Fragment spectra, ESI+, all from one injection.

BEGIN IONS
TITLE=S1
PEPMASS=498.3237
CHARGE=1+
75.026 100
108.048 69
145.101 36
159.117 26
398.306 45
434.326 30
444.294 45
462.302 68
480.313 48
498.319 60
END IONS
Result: Precursor loses H2O to 480.313, 2 H2O to 462.302. Formula candidates: C27H48NO5S+ (score 0.86, explains 96%). The first would be C27H47NO5S as [M+H]+. If C27H48NO5S+: fragments: 480.313 C27H46NO4S+, 462.302 C27H44NO3S+, 444.294 C27H42NO2S+, 434.326 C26H44NO4+, 398.306 C26H40NO2+, 159.117 C12H15+, 145.101 C11H13+, 108.048 C3H10NOS+, 75.026 C3H7S+. Retention time: 5.1 min.

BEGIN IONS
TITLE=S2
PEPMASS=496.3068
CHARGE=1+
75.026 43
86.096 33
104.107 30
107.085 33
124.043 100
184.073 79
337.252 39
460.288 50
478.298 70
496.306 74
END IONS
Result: Small ions: 107.085 C8H11+, 104.107 C5H14NO+, 86.096 C5H12N+. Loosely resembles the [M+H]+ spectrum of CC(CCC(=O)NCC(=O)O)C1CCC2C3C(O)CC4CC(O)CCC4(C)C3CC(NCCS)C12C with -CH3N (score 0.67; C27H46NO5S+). Retention time: 5.1 min.

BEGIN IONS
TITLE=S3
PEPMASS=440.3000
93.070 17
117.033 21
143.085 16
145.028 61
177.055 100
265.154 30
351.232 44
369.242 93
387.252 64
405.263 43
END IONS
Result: Ion C24H42NO6+, likely [M+NH4]+ of C24H38O6; structure open. A better scan would help confirm this. Retention time: 5.2 min.
Peak assignments: 405.263 C24H37O5+ loss of H2O + NH3; 387.252 C24H35O4+ loss of 2 H2O + NH3; 369.242 C24H33O3+ loss of H9NO3; 351.232 C24H31O2+ loss of H11NO4; 177.055 C10H9O3+; 145.028 C9H5O2+; 143.085 C11H11+; 117.033 C8H5O+; 93.070 C7H9+
Ranked candidates for C24H38O6 [M+NH4]+: CC(C=CC(=O)O)C1CCC2C3C(O)C(O)C4CC(O)CCC4(C)C3CC(O)C12C (12%); CC(CCC(=O)O)C1CCC2C3C(O)CC4CC(=O)C(O)CC4(C)C3CC(O)C12C (4%); CC(CCC(=O)O)C1CCC2C3C(O)CC4CC(O)CCC4(C)C3(O)CC(=O)C12C (4%); CC(CCC(=O)O)C1CCC2C3C(O)CC4CC(O)CCC4(C)C3C(O)C(=O)C12C (3%); Monoketocholic acid, CC(CCC(=O)O)C1CCC2C3C(O)CC4CC(O)CC(=O)C4(C)C3CC(O)C12C (3%); something else (74%)

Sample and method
Species: Mus musculus
Instrument: Q Exactive
This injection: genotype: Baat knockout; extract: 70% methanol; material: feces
Title: BAAT knockout mouse metabolome
